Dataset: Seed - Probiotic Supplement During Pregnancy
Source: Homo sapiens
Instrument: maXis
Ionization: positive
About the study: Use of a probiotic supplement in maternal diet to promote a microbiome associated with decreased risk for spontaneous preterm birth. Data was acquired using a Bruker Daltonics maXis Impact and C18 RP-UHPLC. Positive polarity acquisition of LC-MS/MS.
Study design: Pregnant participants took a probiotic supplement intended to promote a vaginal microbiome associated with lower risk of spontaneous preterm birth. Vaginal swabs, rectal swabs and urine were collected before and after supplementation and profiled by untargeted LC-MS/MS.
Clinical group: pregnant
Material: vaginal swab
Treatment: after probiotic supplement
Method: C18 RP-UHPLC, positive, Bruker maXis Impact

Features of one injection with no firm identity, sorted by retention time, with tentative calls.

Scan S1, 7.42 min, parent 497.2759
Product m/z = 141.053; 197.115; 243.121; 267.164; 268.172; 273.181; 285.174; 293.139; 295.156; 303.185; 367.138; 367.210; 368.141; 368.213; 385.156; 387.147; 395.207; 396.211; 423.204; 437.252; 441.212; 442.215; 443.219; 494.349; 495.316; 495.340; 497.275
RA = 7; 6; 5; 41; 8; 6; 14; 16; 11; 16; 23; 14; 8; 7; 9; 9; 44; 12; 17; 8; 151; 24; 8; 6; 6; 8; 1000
assignment = -; -; -; -; -; -; -; -; -; -; -; -; -; -; C20H27NaO4P+; -; -; -; C24H33NaO3P+; -; C24H35NaO4P+; -; -; -; -; -; C28H43NaO4P+ (precursor)
Assignment: Ion formula probably C28H43NaO4P+. This ion alone may not settle the call.

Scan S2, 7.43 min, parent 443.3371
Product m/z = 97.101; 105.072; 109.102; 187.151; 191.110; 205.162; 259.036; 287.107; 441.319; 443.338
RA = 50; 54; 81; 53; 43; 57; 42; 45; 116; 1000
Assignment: Ion formula probably C23H48NaO6+. This ion alone may not settle the call.

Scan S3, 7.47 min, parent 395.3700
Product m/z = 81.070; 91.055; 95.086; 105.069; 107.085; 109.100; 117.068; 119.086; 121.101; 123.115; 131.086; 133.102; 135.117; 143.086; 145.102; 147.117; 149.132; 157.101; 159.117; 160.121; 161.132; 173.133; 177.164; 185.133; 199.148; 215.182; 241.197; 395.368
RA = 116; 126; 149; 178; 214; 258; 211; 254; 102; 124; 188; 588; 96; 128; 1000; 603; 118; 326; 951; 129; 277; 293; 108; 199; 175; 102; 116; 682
assignment = C6H9+; C7H7+; C7H11+; C8H9+; C8H11+; C8H13+; C9H9+; C9H11+; C9H13+; C9H15+; C10H11+; C10H13+; C10H15+; C11H11+; C11H13+; C11H15+; C11H17+; C12H13+; C12H15+; -; C12H17+; C13H17+; C13H21+; C14H17+; C15H19+; C16H23+; C18H25+; C29H47+ (precursor)
Assignment: Ion C29H47+, likely [M+H-2H2O]+ of C29H50O2; structure open.

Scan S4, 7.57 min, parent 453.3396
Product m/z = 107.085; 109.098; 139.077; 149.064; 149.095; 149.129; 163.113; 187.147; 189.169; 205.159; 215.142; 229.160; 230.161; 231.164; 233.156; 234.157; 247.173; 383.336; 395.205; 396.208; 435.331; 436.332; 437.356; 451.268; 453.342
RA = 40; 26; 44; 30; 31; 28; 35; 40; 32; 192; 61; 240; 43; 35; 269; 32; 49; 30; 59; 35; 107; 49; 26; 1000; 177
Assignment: Ion formula C30H45O3+; adduct and structure open.

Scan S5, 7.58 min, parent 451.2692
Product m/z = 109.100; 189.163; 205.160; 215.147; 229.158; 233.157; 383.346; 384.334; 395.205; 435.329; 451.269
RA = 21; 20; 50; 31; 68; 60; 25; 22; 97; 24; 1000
assignment = C8H13+; C14H21+; C14H21O+; -; C16H21O+; C15H21O2+; -; -; C21H31O7+; -; C25H39O7+ (precursor)
Assignment: Tentatively Laserpitin, CC=C(C)C(=O)OC1CC(C)(O)C(=O)C(OC(=O)C(C)=CC)C2(C)CCC(O)(C(C)C)C12 (C25H38O7, [M+H]+). This scan alone may not settle the call.
Structure candidates for C25H38O7 [M+H]+, most likely first: Laserpitin, CC=C(C)C(=O)OC1CC(C)(O)C(=O)C(OC(=O)C(C)=CC)C2(C)CCC(O)(C(C)C)C12 (0.61) | not listed (0.39)

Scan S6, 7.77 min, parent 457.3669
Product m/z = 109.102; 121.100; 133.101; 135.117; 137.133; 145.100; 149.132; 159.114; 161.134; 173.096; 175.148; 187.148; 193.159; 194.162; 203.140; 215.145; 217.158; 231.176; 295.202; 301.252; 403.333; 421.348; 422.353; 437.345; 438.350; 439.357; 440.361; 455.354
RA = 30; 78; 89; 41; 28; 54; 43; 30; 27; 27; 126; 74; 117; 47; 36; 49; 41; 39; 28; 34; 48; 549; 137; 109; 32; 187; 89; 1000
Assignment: Ion formula probably C30H49O3+. This scan alone may not settle the call.

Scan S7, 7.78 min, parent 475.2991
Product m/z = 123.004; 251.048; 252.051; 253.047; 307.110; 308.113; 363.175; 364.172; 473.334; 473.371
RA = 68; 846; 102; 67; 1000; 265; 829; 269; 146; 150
assignment = -; -; -; -; C16H20O4P+; -; C20H28O4P+; -; -; -
Assignment: Ion C28H44O4P+, likely [M+H]+ of C28H43O4P; structure open.
Structure candidates for C28H43O4P [M+H]+, most likely first: bis(2,4-ditert-butylphenyl) hydrogen phosphate, CC(C)(C)c1ccc(OP(=O)(O)Oc2ccc(C(C)(C)C)cc2C(C)(C)C)c(C(C)(C)C)c1 (0.30) | bis(2,6-ditert-butylphenyl) hydrogen phosphate, CC(C)(C)c1cccc(C(C)(C)C)c1OP(=O)(O)Oc1c(C(C)(C)C)cccc1C(C)(C)C (0.07) | CC(C)(C)CC(C)(C)c1ccc(OP(=O)(O)Oc2ccc(C(C)(C)CC(C)(C)C)cc2)cc1 (0.04) | bis(3,5-ditert-butylphenyl) hydrogen phosphate, CC(C)(C)c1cc(OP(=O)(O)Oc2cc(C(C)(C)C)cc(C(C)(C)C)c2)cc(C(C)(C)C)c1 (0.03) | not listed (0.56)

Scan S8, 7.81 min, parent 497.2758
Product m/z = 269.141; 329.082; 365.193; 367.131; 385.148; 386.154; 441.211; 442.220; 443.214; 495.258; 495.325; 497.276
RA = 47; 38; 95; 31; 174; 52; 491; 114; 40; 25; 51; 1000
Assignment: Ion formula C28H43NaO4P+; adduct and structure open. This ion alone may not settle the call.

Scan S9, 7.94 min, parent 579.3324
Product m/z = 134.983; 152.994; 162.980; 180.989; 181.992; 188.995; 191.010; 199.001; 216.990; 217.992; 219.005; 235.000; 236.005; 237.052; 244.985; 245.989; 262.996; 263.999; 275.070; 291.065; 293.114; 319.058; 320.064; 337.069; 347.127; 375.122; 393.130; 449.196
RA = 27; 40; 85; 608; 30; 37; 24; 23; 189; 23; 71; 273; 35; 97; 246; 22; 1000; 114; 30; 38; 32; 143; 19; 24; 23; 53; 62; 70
assignment = -; C3H6O5P+; C4H4O5P+; C4H6O6P+; -; -; -; -; C7H6O6P+; -; C7H8O6P+; C7H8O7P+; -; -; C8H6O7P+; -; -; -; -; -; -; -; -; -; -; -; C16H26O9P+; C20H34O9P+
Assignment: Ion C28H52O10P+, likely [M+H]+ of C28H51O10P; structure open. This scan alone may not settle the call.
Structure candidates for C28H51O10P [M+H]+, most likely first: CCCCOC(=O)CC(C(=O)OCCCC)P(=O)(OCCCC)C(CC(=O)OCCCC)C(=O)OCCCC (in silico) (0.13) | not listed (0.87)

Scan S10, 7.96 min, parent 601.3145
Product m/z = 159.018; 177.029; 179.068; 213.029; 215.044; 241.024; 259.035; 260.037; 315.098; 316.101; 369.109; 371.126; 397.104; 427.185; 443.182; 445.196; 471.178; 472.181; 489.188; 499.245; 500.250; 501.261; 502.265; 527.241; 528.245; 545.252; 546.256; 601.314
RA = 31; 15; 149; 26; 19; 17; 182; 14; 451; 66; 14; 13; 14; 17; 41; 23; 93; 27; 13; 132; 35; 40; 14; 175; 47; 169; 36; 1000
assignment = C4H9NaO3P+; -; C8H12NaO3+; -; C7H13NaO4P+; -; -; -; -; -; -; -; -; -; C19H33NaO8P+; -; C20H33NaO9P+; -; -; -; -; -; -; C24H41NaO9P+; -; C24H43NaO10P+; -; C28H51NaO10P+ (precursor)
Assignment: Ion C28H51NaO10P+, likely [M+Na]+ of C28H51O10P; structure open. This scan alone may not settle the call.

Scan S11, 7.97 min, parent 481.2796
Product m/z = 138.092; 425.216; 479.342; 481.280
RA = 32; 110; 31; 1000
assignment = -; C20H34NaO8+; -; C24H42NaO8+ (precursor)
Assignment: Ion C24H42NaO8+, likely [M+Na]+ of C24H42O8; structure open. This ion alone may not settle the call.

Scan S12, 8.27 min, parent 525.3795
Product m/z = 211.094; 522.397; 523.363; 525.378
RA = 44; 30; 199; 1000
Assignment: Ion formula C28H54NaO7+; adduct and structure open. This scan alone may not settle the call.

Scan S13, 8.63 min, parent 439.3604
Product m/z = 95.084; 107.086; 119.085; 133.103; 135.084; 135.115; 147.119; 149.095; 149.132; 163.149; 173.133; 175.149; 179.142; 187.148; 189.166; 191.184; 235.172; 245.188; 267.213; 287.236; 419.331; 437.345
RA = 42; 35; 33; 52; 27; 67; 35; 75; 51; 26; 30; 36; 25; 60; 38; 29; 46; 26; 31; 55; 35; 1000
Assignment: Ion C30H47O2+, likely [M+H]+ of C30H46O2; structure open.

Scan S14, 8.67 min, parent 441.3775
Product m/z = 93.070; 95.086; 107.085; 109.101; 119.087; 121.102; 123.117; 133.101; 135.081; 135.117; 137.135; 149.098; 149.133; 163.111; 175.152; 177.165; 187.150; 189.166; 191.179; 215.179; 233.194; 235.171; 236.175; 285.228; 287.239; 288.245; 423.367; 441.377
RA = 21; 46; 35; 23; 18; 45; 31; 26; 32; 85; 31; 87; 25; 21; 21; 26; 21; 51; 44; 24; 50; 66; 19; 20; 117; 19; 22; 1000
assignment = C7H9+; C7H11+; C8H11+; C8H13+; C9H11+; C9H13+; C9H15+; C10H13+; C9H11O+; C10H15+; C10H17+; C10H13O+; C11H17+; C11H15O+; -; C13H21+; C14H19+; C14H21+; C14H23+; C16H23+; -; C15H23O2+; -; -; C20H31O+; -; C30H47O+; C30H49O2+ (precursor)
Assignment: [M+H]+ of C30H48O2, probably 11-oxo-alpha-amyrin, CC1CCC2(C)CCC3(C)C(=CC(=O)C4C5(C)CCC(O)C(C)(C)C5CCC43C)C2C1C.
Structure candidates for C30H48O2 [M+H]+, most likely first: 11-oxo-alpha-amyrin, CC1CCC2(C)CCC3(C)C(=CC(=O)C4C5(C)CCC(O)C(C)(C)C5CCC43C)C2C1C (0.71) | 11-oxo-beta-amyrin, CC1(C)CCC2(C)CCC3(C)C(=CC(=O)C4C5(C)CCC(O)C(C)(C)C5CCC43C)C2C1 (0.16) | not listed (0.13)

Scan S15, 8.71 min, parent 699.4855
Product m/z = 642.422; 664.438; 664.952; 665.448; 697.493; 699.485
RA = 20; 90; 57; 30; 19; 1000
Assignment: Ion formula probably C40H68NaO8+. This scan alone may not settle the call.

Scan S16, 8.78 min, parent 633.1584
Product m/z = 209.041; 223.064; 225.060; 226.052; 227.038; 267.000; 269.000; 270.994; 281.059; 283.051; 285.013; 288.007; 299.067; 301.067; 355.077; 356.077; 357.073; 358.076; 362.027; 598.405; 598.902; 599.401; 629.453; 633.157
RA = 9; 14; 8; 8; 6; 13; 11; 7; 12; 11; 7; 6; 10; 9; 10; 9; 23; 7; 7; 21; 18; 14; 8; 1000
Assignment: Reads as siloxane background ion. This scan alone may not settle the call.

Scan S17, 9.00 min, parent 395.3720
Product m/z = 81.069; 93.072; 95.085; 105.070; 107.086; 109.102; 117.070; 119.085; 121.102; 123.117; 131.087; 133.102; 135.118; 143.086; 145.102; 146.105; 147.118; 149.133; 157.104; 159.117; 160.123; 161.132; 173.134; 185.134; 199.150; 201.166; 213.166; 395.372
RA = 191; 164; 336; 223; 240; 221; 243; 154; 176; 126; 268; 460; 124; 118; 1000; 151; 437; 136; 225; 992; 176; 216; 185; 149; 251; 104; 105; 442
assignment = C6H9+; C7H9+; C7H11+; C8H9+; C8H11+; C8H13+; C9H9+; C9H11+; C9H13+; C9H15+; C10H11+; C10H13+; C10H15+; C11H11+; C11H13+; -; C11H15+; C11H17+; -; C12H15+; -; C12H17+; C13H17+; C14H17+; C15H19+; C15H21+; C16H21+; C29H47+ (precursor)
Assignment: Ion formula probably C29H47+. This scan alone may not settle the call.
Structure candidates, most likely first: Ikshusterol, CCC(CCC(C)C1CCC2C3C(O)C=C4CC(O)CCC4(C)C3CCC12C)C(C)C as [M+H-2H2O]+ (0.15) | Stigmast-4-ene-3,6-diol, CCC(CCC(C)C1CCC2C3CC(O)C4=CC(O)CCC4(C)C3CCC12C)C(C)C as [M+H-2H2O]+ (0.04) | CCC(CCC(C)C1CCC2C3C=CC4=CC=CCC4(C)C3CCC12C)C(C)C as [M+H]+ (0.03) | not listed (0.78)

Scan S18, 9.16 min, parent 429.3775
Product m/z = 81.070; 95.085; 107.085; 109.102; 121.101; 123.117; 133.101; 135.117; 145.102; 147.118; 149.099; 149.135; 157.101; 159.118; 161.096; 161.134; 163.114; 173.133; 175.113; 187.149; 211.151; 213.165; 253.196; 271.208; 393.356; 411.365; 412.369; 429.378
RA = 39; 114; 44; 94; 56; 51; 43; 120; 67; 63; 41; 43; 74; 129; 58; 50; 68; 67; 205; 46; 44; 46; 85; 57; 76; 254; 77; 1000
assignment = C6H9+; C7H11+; C8H11+; C8H13+; C9H13+; C9H15+; C10H13+; C10H15+; C11H13+; C11H15+; -; -; C12H13+; C12H15+; C11H13O+; C12H17+; -; C13H17+; C12H15O+; C14H19+; C16H19+; C16H21+; -; C19H27O+; C29H45+; C29H47O+; -; C29H49O2+ (precursor)
Assignment: Ion formula C29H49O2+; adduct and structure open. This scan alone may not settle the call.

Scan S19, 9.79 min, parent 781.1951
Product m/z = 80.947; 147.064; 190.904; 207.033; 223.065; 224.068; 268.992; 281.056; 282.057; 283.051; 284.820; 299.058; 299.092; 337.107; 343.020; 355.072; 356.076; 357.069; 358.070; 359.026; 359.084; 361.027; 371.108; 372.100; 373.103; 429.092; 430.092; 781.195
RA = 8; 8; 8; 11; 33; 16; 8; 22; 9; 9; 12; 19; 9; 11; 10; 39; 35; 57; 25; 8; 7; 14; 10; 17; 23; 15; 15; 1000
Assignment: Reads as siloxane background ion. This scan alone may not settle the call.
